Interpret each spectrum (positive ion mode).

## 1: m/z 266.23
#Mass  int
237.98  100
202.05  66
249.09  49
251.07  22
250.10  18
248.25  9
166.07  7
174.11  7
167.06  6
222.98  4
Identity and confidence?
Ion formula probably C13H32NO4+. This spectrum alone may not be enough to confirm it. RT 32.8 min. Collision energy 35.

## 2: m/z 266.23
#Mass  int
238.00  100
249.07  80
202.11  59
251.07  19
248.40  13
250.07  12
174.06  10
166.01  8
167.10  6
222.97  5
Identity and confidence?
Ion formula probably C13H32NO4+. This spectrum alone may not be enough to confirm it. RT 32.9 min. Collision energy 35.

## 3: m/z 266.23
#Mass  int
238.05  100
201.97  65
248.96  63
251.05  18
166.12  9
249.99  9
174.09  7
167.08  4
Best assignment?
Ion formula probably C13H32NO4+. This spectrum alone may not be enough to confirm it. RT 33.3 min. Collision energy 35.

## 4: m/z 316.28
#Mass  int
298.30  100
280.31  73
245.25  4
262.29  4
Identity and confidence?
Ion formula probably C18H38NO3+. A better scan would help confirm this. RT 33.8 min. Collision energy 35.

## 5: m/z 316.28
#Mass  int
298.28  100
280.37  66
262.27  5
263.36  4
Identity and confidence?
Ion formula probably C18H38NO3+. A better scan would help confirm this. RT 33.8 min. Collision energy 35.

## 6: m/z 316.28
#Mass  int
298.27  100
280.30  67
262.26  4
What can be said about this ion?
Ion formula probably C18H38NO3+. A better scan would help confirm this. Estimated probability 0.77. RT 33.9 min. Collision energy 35.

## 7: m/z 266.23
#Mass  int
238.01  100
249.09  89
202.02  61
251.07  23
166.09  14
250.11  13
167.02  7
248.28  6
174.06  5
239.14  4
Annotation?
Ion formula probably C13H32NO4+. This spectrum alone may not be enough to confirm it. RT 36.1 min. Collision energy 35.

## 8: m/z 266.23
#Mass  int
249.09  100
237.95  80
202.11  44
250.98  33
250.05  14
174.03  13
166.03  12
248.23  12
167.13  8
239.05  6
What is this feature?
Ion formula probably C13H32NO4+. This spectrum alone may not be enough to confirm it. RT 36.4 min. Collision energy 35.

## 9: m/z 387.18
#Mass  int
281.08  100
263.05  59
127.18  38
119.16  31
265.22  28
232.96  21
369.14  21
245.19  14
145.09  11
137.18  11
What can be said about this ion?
Ion formula probably C22H27O6+. This spectrum alone may not be enough to confirm it. RT 36.5 min. Collision energy 35.

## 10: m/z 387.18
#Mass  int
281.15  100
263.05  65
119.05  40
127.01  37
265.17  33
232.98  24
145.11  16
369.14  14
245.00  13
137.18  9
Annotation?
Ion formula probably C22H27O6+. This spectrum alone may not be enough to confirm it. RT 36.5 min. Collision energy 35.

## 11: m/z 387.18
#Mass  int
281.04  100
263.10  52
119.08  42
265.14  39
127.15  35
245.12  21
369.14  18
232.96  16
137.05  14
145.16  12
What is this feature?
Ion formula probably C22H27O6+. This spectrum alone may not be enough to confirm it. RT 36.5 min. Collision energy 35.

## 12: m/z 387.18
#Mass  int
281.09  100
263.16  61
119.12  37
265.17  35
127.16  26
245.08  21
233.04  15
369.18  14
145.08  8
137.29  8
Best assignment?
Ion formula probably C22H27O6+. This spectrum alone may not be enough to confirm it. RT 36.5 min. Collision energy 35.

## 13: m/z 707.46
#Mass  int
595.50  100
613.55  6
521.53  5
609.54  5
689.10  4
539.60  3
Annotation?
Ion formula probably C40H68O8P+. A better scan would help confirm this. RT 37.7 min. Collision energy 35.

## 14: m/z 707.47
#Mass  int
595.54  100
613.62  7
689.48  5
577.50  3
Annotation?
Ion formula probably C40H68O8P+. A better scan would help confirm this. RT 37.7 min. Collision energy 35.

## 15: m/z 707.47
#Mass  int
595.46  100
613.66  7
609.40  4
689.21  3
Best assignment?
Ion formula probably C40H68O8P+. A better scan would help confirm this. Estimated probability 0.73. RT 37.8 min. Collision energy 35.
Possible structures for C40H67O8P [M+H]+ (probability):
  0.09 CCC=CCC=CCC=CCC=CCC=CCCCCCC(=O)OC(COC(=O)CCCCCCCC=CCCCC)COP(=O)(O)OC
  0.06 CCC=CCC=CCC=CCC=CCCCCC(=O)OC(COC(=O)CCCCCCCC=CCC=CCCCCC)COP(=O)(O)OC
  0.06 CCC=CCC=CCC=CCCCCCCCCCC(=O)OC(COC(=O)CCCCCC=CCC=CCC=CCC)COP(=O)(O)OC
  0.05 CCC=CCC=CCC=CCCCCCCCC(=O)OCC(COP(=O)(O)OC)OC(=O)CCCCCCCC=CCC=CCC=CCC
  0.05 CCC=CCC=CCC=CCC=CCCCCCCC(=O)OC(COC(=O)CCCCCCCC=CCC=CCCC)COP(=O)(O)OC
  0.69 not listed

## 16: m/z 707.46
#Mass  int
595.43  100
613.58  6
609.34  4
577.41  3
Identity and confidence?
Ion formula probably C40H68O8P+. A better scan would help confirm this. Estimated probability 0.73. RT 37.8 min. Collision energy 35.
Possible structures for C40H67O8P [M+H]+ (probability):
  0.09 CCC=CCC=CCC=CCC=CCC=CCCCCCC(=O)OC(COC(=O)CCCCCCCC=CCCCC)COP(=O)(O)OC
  0.06 CCC=CCC=CCC=CCC=CCCCCC(=O)OC(COC(=O)CCCCCCCC=CCC=CCCCCC)COP(=O)(O)OC
  0.06 CCC=CCC=CCC=CCCCCCCCCCC(=O)OC(COC(=O)CCCCCC=CCC=CCC=CCC)COP(=O)(O)OC
  0.05 CCC=CCC=CCC=CCCCCCCCC(=O)OCC(COP(=O)(O)OC)OC(=O)CCCCCCCC=CCC=CCC=CCC
  0.05 CCC=CCC=CCC=CCC=CCCCCCCC(=O)OC(COC(=O)CCCCCCCC=CCC=CCCC)COP(=O)(O)OC
  0.69 not listed

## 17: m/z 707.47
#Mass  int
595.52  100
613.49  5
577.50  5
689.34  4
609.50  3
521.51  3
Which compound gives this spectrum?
Ion formula probably C40H68O8P+. A better scan would help confirm this. RT 37.8 min. Collision energy 35.

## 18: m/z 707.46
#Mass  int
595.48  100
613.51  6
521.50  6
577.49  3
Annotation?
Ion formula probably C40H68O8P+. A better scan would help confirm this. RT 37.9 min. Collision energy 35.

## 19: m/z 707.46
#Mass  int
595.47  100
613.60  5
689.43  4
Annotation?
Ion formula probably C40H68O8P+. A better scan would help confirm this. Estimated probability 0.73. RT 37.9 min. Collision energy 35.
Possible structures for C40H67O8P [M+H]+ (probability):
  0.09 CCC=CCC=CCC=CCC=CCC=CCCCCCC(=O)OC(COC(=O)CCCCCCCC=CCCCC)COP(=O)(O)OC
  0.06 CCC=CCC=CCC=CCC=CCCCCC(=O)OC(COC(=O)CCCCCCCC=CCC=CCCCCC)COP(=O)(O)OC
  0.06 CCC=CCC=CCC=CCCCCCCCCCC(=O)OC(COC(=O)CCCCCC=CCC=CCC=CCC)COP(=O)(O)OC
  0.05 CCC=CCC=CCC=CCCCCCCCC(=O)OCC(COP(=O)(O)OC)OC(=O)CCCCCCCC=CCC=CCC=CCC
  0.05 CCC=CCC=CCC=CCC=CCCCCCCC(=O)OC(COC(=O)CCCCCCCC=CCC=CCCC)COP(=O)(O)OC
  0.69 not listed

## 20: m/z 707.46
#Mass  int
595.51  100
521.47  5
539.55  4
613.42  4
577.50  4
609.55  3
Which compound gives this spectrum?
Ion formula probably C40H68O8P+. A better scan would help confirm this. RT 37.9 min. Collision energy 35.

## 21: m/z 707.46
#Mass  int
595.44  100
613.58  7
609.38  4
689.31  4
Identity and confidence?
Ion formula probably C40H68O8P+. A better scan would help confirm this. Estimated probability 0.73. RT 38.0 min. Collision energy 35.
Possible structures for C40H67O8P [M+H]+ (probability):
  0.09 CCC=CCC=CCC=CCC=CCC=CCCCCCC(=O)OC(COC(=O)CCCCCCCC=CCCCC)COP(=O)(O)OC
  0.06 CCC=CCC=CCC=CCC=CCCCCC(=O)OC(COC(=O)CCCCCCCC=CCC=CCCCCC)COP(=O)(O)OC
  0.06 CCC=CCC=CCC=CCCCCCCCCCC(=O)OC(COC(=O)CCCCCC=CCC=CCC=CCC)COP(=O)(O)OC
  0.05 CCC=CCC=CCC=CCCCCCCCC(=O)OCC(COP(=O)(O)OC)OC(=O)CCCCCCCC=CCC=CCC=CCC
  0.05 CCC=CCC=CCC=CCC=CCCCCCCC(=O)OC(COC(=O)CCCCCCCC=CCC=CCCC)COP(=O)(O)OC
  0.69 not listed

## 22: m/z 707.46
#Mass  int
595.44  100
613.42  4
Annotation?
Ion formula probably C40H68O8P+. A better scan would help confirm this. Estimated probability 0.73. RT 38.0 min. Collision energy 35.
Possible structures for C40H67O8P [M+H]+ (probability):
  0.09 CCC=CCC=CCC=CCC=CCC=CCCCCCC(=O)OC(COC(=O)CCCCCCCC=CCCCC)COP(=O)(O)OC
  0.06 CCC=CCC=CCC=CCC=CCCCCC(=O)OC(COC(=O)CCCCCCCC=CCC=CCCCCC)COP(=O)(O)OC
  0.06 CCC=CCC=CCC=CCCCCCCCCCC(=O)OC(COC(=O)CCCCCC=CCC=CCC=CCC)COP(=O)(O)OC
  0.05 CCC=CCC=CCC=CCCCCCCCC(=O)OCC(COP(=O)(O)OC)OC(=O)CCCCCCCC=CCC=CCC=CCC
  0.05 CCC=CCC=CCC=CCC=CCCCCCCC(=O)OC(COC(=O)CCCCCCCC=CCC=CCCC)COP(=O)(O)OC
  0.69 not listed

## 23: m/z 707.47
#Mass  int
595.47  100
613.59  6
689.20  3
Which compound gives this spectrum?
Ion formula probably C40H68O8P+. A better scan would help confirm this. Estimated probability 0.73. RT 38.0 min. Collision energy 35.
Possible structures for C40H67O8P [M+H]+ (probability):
  0.09 CCC=CCC=CCC=CCC=CCC=CCCCCCC(=O)OC(COC(=O)CCCCCCCC=CCCCC)COP(=O)(O)OC
  0.06 CCC=CCC=CCC=CCC=CCCCCC(=O)OC(COC(=O)CCCCCCCC=CCC=CCCCCC)COP(=O)(O)OC
  0.06 CCC=CCC=CCC=CCCCCCCCCCC(=O)OC(COC(=O)CCCCCC=CCC=CCC=CCC)COP(=O)(O)OC
  0.05 CCC=CCC=CCC=CCCCCCCCC(=O)OCC(COP(=O)(O)OC)OC(=O)CCCCCCCC=CCC=CCC=CCC
  0.05 CCC=CCC=CCC=CCC=CCCCCCCC(=O)OC(COC(=O)CCCCCCCC=CCC=CCCC)COP(=O)(O)OC
  0.69 not listed

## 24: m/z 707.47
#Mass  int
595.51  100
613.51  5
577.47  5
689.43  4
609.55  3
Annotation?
Ion formula probably C40H68O8P+. A better scan would help confirm this. RT 38.1 min. Collision energy 35.

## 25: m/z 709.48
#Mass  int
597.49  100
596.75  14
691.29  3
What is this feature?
Ion formula probably C40H70O8P+. A better scan would help confirm this. RT 38.7 min. Collision energy 35.

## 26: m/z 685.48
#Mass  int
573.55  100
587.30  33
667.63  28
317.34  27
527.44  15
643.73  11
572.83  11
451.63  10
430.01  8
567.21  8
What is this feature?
Ion formula probably C38H70O8P+. A better scan would help confirm this. RT 39.3 min. Collision energy 35.

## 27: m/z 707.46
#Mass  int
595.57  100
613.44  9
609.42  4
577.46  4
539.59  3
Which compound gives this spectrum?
Ion formula probably C38H69NaO8P+. This ion alone may not settle the call. RT 39.4 min. Collision energy 35.

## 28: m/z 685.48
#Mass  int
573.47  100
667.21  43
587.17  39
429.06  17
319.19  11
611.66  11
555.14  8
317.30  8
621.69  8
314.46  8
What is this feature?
Ion formula probably C38H70O8P+. A better scan would help confirm this. RT 39.4 min. Collision energy 35.

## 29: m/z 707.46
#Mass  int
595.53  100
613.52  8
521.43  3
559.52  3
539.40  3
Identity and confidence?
Ion formula probably C38H69NaO8P+. This ion alone may not settle the call. RT 39.4 min. Collision energy 35.

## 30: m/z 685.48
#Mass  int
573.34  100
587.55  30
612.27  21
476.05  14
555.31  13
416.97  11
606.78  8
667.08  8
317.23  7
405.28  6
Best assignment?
Ion formula probably C38H70O8P+. A better scan would help confirm this. RT 39.4 min. Collision energy 35.

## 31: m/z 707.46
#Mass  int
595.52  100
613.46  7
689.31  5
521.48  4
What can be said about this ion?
Ion formula probably C38H69NaO8P+. This ion alone may not settle the call. RT 39.4 min. Collision energy 35.

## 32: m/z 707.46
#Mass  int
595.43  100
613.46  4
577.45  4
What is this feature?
A weak lead: PA 35:3, C38H69O8P, [M+Na]+. This ion alone may not settle the call. Estimated probability 0.68. RT 39.5 min. Collision energy 35.

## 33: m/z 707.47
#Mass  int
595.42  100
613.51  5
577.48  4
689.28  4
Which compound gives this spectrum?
Ion formula probably C38H69NaO8P+. This ion alone may not settle the call. RT 39.5 min. Collision energy 35.

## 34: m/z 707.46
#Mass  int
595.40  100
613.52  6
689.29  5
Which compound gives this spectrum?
Ion formula probably C38H69NaO8P+. This ion alone may not settle the call. RT 39.5 min. Collision energy 35.

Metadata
Study organism: Brassica oleracea var. capitata
MS platform: LTQ-FT (Thermo Fisher Scientific)
Run details: organism: Brassica oleracea var. capitata; cultivar: Satsukiou; tissue: leaf
Project: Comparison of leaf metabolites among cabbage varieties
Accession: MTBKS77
